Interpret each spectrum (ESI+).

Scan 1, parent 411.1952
84.081[1.000][C5H10N+] 128.070[0.759][C6H10NO2+] 262.092[0.657][C10H16NO7+ loss of C6H15NO3] 81.034[0.653][C5H5O+] 225.123[0.523][C11H17N2O3+ loss of C5H14O7] 130.086[0.396][C6H12NO2+] 245.050[0.392][C6H13O10+ loss of C10H18N2] 232.118[0.373][C10H18NO5+ loss of C6H13NO5] 90.055[0.315][C3H8NO2+] 73.029[0.287][C3H5O2+] 180.065[0.259][C9H10NO3+] 164.107[0.234][C10H14NO+] 130.050[0.221][C5H8NO3+] 97.028[0.214][C5H5O2+] 147.113[0.210][C6H15N2O2+] 196.097[0.210][C10H14NO3+] 226.071[0.201][C10H12NO5+ loss of C6H19NO5] 394.174[0.187] 263.061[0.185] 208.060[0.178][C10H10NO4+] 110.071[0.171] 225.088[0.169][C10H13N2O4+ loss of C6H18O6]
ID: Best ion formula, uncertain: C16H31N2O10+. Retention 0.3 min.

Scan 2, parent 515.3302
515.329[1.000][C22H43N8O6+ precursor] 86.096[0.804][C5H12N+] 175.119[0.361][C6H15N4O2+] 70.065[0.309][C4H8N+] 242.150[0.227][C11H20N3O3+] 158.092[0.223][C6H12N3O2+] 131.118[0.220][C6H15N2O+] 116.070[0.166][C5H10NO2+] 72.081[0.145][C4H10N+] 84.081[0.136][C5H10N+] 282.141[0.122][C8H20N5O6+] 257.161[0.119][C11H21N4O3+] 142.097[0.098][C6H12N3O+] 129.102[0.097][C6H13N2O+] 225.123[0.089][C11H17N2O3+] 110.071[0.069][C5H8N3+] 112.087[0.062][C5H10N3+] 84.044[0.061][C4H6NO+] 115.086[0.059][C5H11N2O+] 60.056[0.057] 183.112[0.057][C9H15N2O2+] 101.071[0.054][C4H9N2O+]
ID: Best ion formula, uncertain: C22H43N8O6+. Retention 0.6 min.

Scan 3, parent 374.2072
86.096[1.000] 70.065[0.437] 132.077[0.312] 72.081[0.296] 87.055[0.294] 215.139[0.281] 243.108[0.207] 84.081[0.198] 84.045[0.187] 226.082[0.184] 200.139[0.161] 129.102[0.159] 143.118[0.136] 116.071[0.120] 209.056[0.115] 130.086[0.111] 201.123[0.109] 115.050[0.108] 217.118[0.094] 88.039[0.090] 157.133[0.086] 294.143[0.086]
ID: By mass alone: 116.071 C5H10NO2+, 115.050 C4H7N2O2+, 88.039 C3H6NO2+, 87.055 C3H7N2O+, 86.096 C5H12N+, 84.081 C5H10N+, 84.045 C4H6NO+, 72.081 C4H10N+, 70.065 C4H8N+. Possible markers: 86.096 (leucine or isoleucine immonium), 84.081 (lysine or pipecolate immonium), 84.045 (glutamate or glutamine fragment). Tentative formulas, best first: C20H28N3O4+, score 0.41. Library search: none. Retention 0.7 min.

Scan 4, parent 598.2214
188.070[1.000] 205.097[0.326] 358.113[0.270] 146.060[0.183] 376.124[0.157] 316.101[0.119] 189.074[0.114] 179.033[0.105] 182.045[0.096] 196.060[0.091] 178.050[0.075] 298.091[0.068] 84.081[0.060][C5H10N+] 70.065[0.056][C4H8N+] 97.028[0.029] 159.091[0.026] 110.071[0.026] 86.097[0.025] 206.101[0.024] 281.149[0.024] 238.070[0.024] 85.028[0.023]
ID: Best ion formula, uncertain: C28H33FN7O5S+. Retention 1.0 min.

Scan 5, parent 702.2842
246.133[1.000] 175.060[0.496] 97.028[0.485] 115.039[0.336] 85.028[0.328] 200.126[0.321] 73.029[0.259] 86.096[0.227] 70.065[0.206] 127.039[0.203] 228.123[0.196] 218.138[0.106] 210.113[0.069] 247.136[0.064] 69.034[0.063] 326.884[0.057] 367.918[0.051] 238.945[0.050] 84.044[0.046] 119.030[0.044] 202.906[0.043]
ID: By mass alone: 115.039 C5H7O3+, 86.096 C5H12N+, 85.028 C4H5O2+, 73.029 C3H5O2+, 70.065 C4H8N+, 69.034 C4H5O+. Possible markers: 86.096 (leucine or isoleucine immonium), 70.065 (proline immonium). No formula scored well. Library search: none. Retention 1.4 min.

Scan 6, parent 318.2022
72.081[1.000][C4H10N+] 173.128[0.652][C8H17N2O2+ loss of C6H11NO3] 86.096[0.598][C5H12N+] 201.123[0.568][C9H17N2O3+ loss of C5H11NO2] 219.134[0.449][C9H19N2O4+ loss of C5H9NO] 128.107[0.337][C7H14NO+ loss of C7H14N2O4] 216.113[0.333][C12H14N3O+ loss of C2H14O4] 74.060[0.316][C3H8NO+] 132.081[0.289][C9H10N+ loss of C5H18N2O5] 84.081[0.270][C5H10N+] 70.065[0.264][C4H8N+] 187.086[0.229][C11H11N2O+ loss of C3H17NO4] 299.102[0.162] 244.108[0.157] 211.086[0.147] 301.116[0.144] 116.070[0.127][C5H10NO2+] 85.040[0.119][C3H5N2O+] 118.086[0.114][C5H12NO2+] 130.086[0.108][C6H12NO2+ loss of C8H16N2O3] 110.071[0.105][C5H8N3+] 120.081[0.098]
ID: [M+H]+ of C14H27N3O5; a weak lead is Val-Thr-Val, CC(C)C(N)C(=O)NC(C(=O)NC(C(=O)O)C(C)C)C(C)O or something close to it. Retention 1.4 min.
Ranked candidates for C14H27N3O5 [M+H]+: Val-Thr-Val, CC(C)C(N)C(=O)NC(C(=O)NC(C(=O)O)C(C)C)C(C)O: 0.40 | not listed: 0.60

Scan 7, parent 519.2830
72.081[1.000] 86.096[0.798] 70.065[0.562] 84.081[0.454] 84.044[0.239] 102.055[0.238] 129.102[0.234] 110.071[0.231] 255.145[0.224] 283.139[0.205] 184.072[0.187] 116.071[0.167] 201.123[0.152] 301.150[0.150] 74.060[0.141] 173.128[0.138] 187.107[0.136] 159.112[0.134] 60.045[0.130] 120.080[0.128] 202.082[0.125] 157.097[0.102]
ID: By mass alone: 116.071 C5H10NO2+, 102.055 C4H8NO2+, 86.096 C5H12N+, 84.081 C5H10N+, 84.044 C4H6NO+, 74.060 C3H8NO+, 72.081 C4H10N+, 70.065 C4H8N+, 60.045 C2H6NO+. Possible markers: 84.081 (lysine or pipecolate immonium), 84.044 (glutamate or glutamine fragment), 70.065 (proline immonium). No formula scored well. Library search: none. Retention 1.5 min.

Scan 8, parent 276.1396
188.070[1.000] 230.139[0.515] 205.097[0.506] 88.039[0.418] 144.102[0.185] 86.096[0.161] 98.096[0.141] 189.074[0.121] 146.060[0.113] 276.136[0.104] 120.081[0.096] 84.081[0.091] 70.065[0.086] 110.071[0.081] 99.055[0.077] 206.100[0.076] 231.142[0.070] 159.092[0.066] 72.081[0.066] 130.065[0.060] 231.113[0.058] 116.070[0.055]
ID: By mass alone: 130.065 C9H8N+, 99.055 C4H7N2O+, 98.096 C6H12N+, 88.039 C3H6NO2+, 86.096 C5H12N+, 84.081 C5H10N+, 72.081 C4H10N+, 70.065 C4H8N+. No formula scored well. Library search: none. Retention 1.6 min.

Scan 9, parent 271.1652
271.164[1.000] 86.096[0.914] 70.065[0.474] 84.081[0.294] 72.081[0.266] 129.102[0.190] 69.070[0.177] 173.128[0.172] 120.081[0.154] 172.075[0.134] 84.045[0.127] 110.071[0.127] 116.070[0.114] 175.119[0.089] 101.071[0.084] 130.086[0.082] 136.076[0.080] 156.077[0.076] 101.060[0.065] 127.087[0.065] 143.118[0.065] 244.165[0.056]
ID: By mass alone: 136.076 C8H10NO+, 116.070 C5H10NO2+, 101.071 C4H9N2O+, 86.096 C5H12N+, 84.081 C5H10N+, 84.045 C4H6NO+, 72.081 C4H10N+, 70.065 C4H8N+, 69.070 C5H9+. Possible markers: 86.096 (leucine or isoleucine immonium), 84.081 (lysine or pipecolate immonium), 70.065 (proline immonium). Tentative formulas, best first: C13H23N2O4+, score 0.34. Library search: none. Retention 1.6 min.

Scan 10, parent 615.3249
110.071[1.000][C5H8N3+] 70.065[0.795][C4H8N+] 86.096[0.604][C5H12N+] 84.081[0.556][C5H10N+] 285.134[0.468] 257.139[0.386] 116.071[0.314][C5H10NO2+] 72.081[0.301][C4H10N+] 215.139[0.259][C10H19N2O3+] 84.044[0.242][C4H6NO+] 129.102[0.231][C6H13N2O+] 380.207[0.200] 147.076[0.190][C5H11N2O3+] 102.055[0.153][C4H8NO2+] 120.081[0.149] 101.071[0.137][C4H9N2O+] 212.118[0.126][C13H14N3+] 171.112[0.109][C8H15N2O2+] 286.137[0.104] 130.050[0.103][C5H8NO3+] 218.114[0.102] 615.326[0.099][C29H43N8O7+ precursor]
ID: Likely formula C29H42N8O7 ([M+H]+, ion C29H43N8O7+). Retention 1.8 min.

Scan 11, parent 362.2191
86.096[1.000][C5H12N+] 70.065[0.708][C4H8N+] 362.216[0.626][C17H32NO7+ precursor] 84.081[0.538][C5H10N+] 72.081[0.500][C4H10N+] 120.081[0.487] 116.070[0.312][C5H10NO2+] 110.071[0.287] 85.028[0.283][C4H5O2+] 165.091[0.272][C10H13O2+ loss of C7H19NO5] 95.086[0.235][C7H11+] 84.044[0.229][C4H6NO+] 129.102[0.191] 130.086[0.179][C6H12NO2+] 239.128[0.174] 235.068[0.152] 188.070[0.148][C11H10NO2+ loss of C6H22O5] 216.087[0.145][C9H14NO5+ loss of C8H18O2] 74.060[0.136][C3H8NO+] 118.086[0.133][C5H12NO2+] 137.096[0.131][C9H13O+] 156.077[0.129]
ID: Probably CAR 10:1;O3, C17H31NO7, as [M+H]+. This scan alone may not settle the call. Retention 1.9 min.

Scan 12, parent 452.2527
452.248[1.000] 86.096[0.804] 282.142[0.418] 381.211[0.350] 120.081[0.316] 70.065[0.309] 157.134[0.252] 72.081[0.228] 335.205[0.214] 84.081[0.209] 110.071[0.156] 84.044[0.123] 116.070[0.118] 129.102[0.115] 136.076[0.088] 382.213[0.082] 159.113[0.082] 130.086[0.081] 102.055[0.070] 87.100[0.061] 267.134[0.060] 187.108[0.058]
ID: By mass alone: 116.070 C5H10NO2+, 102.055 C4H8NO2+, 86.096 C5H12N+, 84.081 C5H10N+, 84.044 C4H6NO+, 72.081 C4H10N+, 70.065 C4H8N+. Possible markers: 86.096 (leucine or isoleucine immonium), 84.081 (lysine or pipecolate immonium), 84.044 (glutamate or glutamine fragment). No formula scored well. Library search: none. Retention 1.9 min.

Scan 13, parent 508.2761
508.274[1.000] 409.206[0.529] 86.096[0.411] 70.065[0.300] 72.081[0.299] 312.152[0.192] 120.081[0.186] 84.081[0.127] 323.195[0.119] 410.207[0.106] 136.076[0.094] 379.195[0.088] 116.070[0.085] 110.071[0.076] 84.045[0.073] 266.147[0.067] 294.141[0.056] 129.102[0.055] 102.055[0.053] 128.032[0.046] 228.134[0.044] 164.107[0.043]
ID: By mass alone: 116.070 C5H10NO2+, 102.055 C4H8NO2+, 86.096 C5H12N+, 84.081 C5H10N+, 84.045 C4H6NO+, 72.081 C4H10N+, 70.065 C4H8N+. Possible markers: 86.096 (leucine or isoleucine immonium), 84.081 (lysine or pipecolate immonium), 70.065 (proline immonium). No formula scored well. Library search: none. Retention 2.0 min.

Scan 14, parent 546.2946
86.096[1.000][C5H12N+] 72.081[0.440][C4H10N+] 70.065[0.413][C4H8N+] 84.081[0.211][C5H10N+] 215.139[0.209][C10H19N2O3+] 187.108[0.149][C8H15N2O3+] 116.071[0.132][C5H10NO2+] 84.045[0.130][C4H6NO+] 110.071[0.126][C5H8N3+] 129.102[0.118][C6H13N2O+] 269.135[0.107][C9H21N2O7+] 102.055[0.098][C4H8NO2+] 201.123[0.095][C9H17N2O3+] 245.076[0.090][C9H13N2O6+] 120.081[0.087] 136.075[0.086][C8H10NO+] 143.118[0.080][C7H15N2O+] 187.071[0.071][C7H11N2O4+] 130.050[0.069][C5H8NO3+] 74.060[0.068][C3H8NO+] 173.129[0.066][C8H17N2O2+] 243.133[0.066][C11H19N2O4+]
ID: Best ion formula, uncertain: C27H40N5O7+. This spectrum alone may not be enough to confirm it. Retention 2.1 min.

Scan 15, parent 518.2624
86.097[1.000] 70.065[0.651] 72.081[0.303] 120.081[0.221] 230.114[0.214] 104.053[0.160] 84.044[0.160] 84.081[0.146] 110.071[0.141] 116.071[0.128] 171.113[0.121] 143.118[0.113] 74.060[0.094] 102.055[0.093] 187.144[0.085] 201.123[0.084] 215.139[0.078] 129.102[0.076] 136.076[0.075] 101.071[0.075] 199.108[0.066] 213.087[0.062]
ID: By mass alone: 116.071 C5H10NO2+, 102.055 C4H8NO2+, 101.071 C4H9N2O+, 86.097 C5H12N+, 84.081 C5H10N+, 84.044 C4H6NO+, 74.060 C3H8NO+, 72.081 C4H10N+, 70.065 C4H8N+. Possible markers: 86.097 (leucine or isoleucine immonium), 84.044 (glutamate or glutamine fragment), 70.065 (proline immonium). No formula scored well. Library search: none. Retention 2.1 min.

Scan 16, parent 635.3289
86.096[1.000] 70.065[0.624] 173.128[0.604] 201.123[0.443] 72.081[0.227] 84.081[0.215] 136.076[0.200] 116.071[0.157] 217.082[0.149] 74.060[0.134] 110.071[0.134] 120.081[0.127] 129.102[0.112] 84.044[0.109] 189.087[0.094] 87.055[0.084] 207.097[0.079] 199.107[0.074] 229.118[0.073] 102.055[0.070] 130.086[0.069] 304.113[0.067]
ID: By mass alone: 136.076 C8H10NO+, 116.071 C5H10NO2+, 102.055 C4H8NO2+, 87.055 C3H7N2O+, 86.096 C5H12N+, 84.081 C5H10N+, 84.044 C4H6NO+, 74.060 C3H8NO+, 72.081 C4H10N+, 70.065 C4H8N+. Possible markers: 136.076 (tyrosine immonium), 86.096 (leucine or isoleucine immonium), 84.081 (lysine or pipecolate immonium). No formula scored well. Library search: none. Retention 2.2 min.

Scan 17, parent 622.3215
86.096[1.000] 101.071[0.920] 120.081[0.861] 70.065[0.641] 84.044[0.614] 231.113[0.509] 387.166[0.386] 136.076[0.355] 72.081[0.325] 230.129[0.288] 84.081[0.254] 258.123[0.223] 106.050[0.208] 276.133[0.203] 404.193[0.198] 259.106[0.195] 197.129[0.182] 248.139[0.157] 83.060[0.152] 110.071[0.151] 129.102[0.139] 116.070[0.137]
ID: By mass alone: 116.070 C5H10NO2+, 106.050 C3H8NO3+, 101.071 C4H9N2O+, 86.096 C5H12N+, 84.081 C5H10N+, 84.044 C4H6NO+, 83.060 C4H7N2+, 72.081 C4H10N+, 70.065 C4H8N+. Possible markers: 86.096 (leucine or isoleucine immonium), 84.081 (lysine or pipecolate immonium), 84.044 (glutamate or glutamine fragment). No formula scored well. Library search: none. Retention 2.2 min.

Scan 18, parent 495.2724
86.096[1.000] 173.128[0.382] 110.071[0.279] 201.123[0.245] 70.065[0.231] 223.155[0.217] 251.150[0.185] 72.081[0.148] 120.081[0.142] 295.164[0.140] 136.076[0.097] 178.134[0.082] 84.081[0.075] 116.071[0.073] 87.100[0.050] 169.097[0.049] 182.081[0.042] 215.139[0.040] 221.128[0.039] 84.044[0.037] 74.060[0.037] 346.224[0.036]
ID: By mass alone: 116.071 C5H10NO2+, 86.096 C5H12N+, 84.081 C5H10N+, 72.081 C4H10N+, 70.065 C4H8N+. Possible markers: 86.096 (leucine or isoleucine immonium), 70.065 (proline immonium). No formula scored well. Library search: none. Retention 2.3 min.

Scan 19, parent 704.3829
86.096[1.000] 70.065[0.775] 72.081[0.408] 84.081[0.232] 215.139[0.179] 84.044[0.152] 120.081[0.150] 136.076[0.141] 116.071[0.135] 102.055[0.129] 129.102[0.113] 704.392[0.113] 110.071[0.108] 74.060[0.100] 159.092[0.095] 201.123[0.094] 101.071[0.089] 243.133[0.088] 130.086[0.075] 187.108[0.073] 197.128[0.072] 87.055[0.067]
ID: By mass alone: 159.092 C10H11N2+, 136.076 C8H10NO+, 116.071 C5H10NO2+, 102.055 C4H8NO2+, 101.071 C4H9N2O+, 87.055 C3H7N2O+, 86.096 C5H12N+, 84.081 C5H10N+, 84.044 C4H6NO+, 74.060 C3H8NO+, 72.081 C4H10N+, 70.065 C4H8N+. Possible markers: 86.096 (leucine or isoleucine immonium), 84.081 (lysine or pipecolate immonium), 84.044 (glutamate or glutamine fragment). No formula scored well. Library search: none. Retention 2.4 min.

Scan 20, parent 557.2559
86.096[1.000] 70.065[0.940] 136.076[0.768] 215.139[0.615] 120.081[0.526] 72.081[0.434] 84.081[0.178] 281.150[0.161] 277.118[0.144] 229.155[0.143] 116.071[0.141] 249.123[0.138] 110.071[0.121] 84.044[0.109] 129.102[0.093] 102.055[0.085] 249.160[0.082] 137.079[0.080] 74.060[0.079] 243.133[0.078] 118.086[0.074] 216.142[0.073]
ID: By mass alone: 118.086 C5H12NO2+, 116.071 C5H10NO2+, 102.055 C4H8NO2+, 86.096 C5H12N+, 84.081 C5H10N+, 84.044 C4H6NO+, 74.060 C3H8NO+, 72.081 C4H10N+, 70.065 C4H8N+. Possible markers: 86.096 (leucine or isoleucine immonium), 84.081 (lysine or pipecolate immonium), 70.065 (proline immonium). No formula scored well. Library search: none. Retention 2.4 min.

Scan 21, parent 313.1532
120.081[1.000] 86.096[0.189][C5H12N+] 70.065[0.113][C4H8N+] 121.084[0.089] 84.081[0.083][C5H10N+] 166.086[0.074][C9H12NO2+ loss of C9H9NO] 72.081[0.071][C4H10N+] 116.071[0.056][C5H10NO2+ loss of C13H11NO] 110.071[0.046] 268.096[0.035] 188.070[0.031] 69.070[0.024] 146.060[0.024] 126.055[0.023] 84.045[0.023]
ID: Likely Phe-Phe, NC(Cc1ccccc1)C(=O)NC(Cc1ccccc1)C(=O)O or a close isomer (C18H20N2O3, [M+H]+). Likely class: Carboxylic acids and derivatives. Retention 2.4 min.
Ranked candidates for C18H20N2O3 [M+H]+: Phe-Phe, NC(Cc1ccccc1)C(=O)NC(Cc1ccccc1)C(=O)O: 0.87 | not listed: 0.13

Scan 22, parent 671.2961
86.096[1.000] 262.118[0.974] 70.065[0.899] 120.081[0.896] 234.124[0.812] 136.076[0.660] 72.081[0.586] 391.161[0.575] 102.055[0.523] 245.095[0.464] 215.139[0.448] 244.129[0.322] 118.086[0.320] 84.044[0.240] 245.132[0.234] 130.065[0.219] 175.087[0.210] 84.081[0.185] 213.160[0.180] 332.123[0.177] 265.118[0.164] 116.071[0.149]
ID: By mass alone: 130.065 C9H8N+, 118.086 C5H12NO2+, 116.071 C5H10NO2+, 102.055 C4H8NO2+, 86.096 C5H12N+, 84.081 C5H10N+, 84.044 C4H6NO+, 72.081 C4H10N+, 70.065 C4H8N+. Possible markers: 130.065 (indole methylene), 86.096 (leucine or isoleucine immonium), 84.081 (lysine or pipecolate immonium). No formula scored well. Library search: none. Retention 2.5 min.

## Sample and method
Organism or sample type: Mus musculus
Acquired on: Q Exactive
Sample: strain: C57BL/6N; method: C18 UHPLC, Q Exactive, positive mode; material: feces
Data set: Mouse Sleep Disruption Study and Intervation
Tags: Sleep Disruption
MassIVE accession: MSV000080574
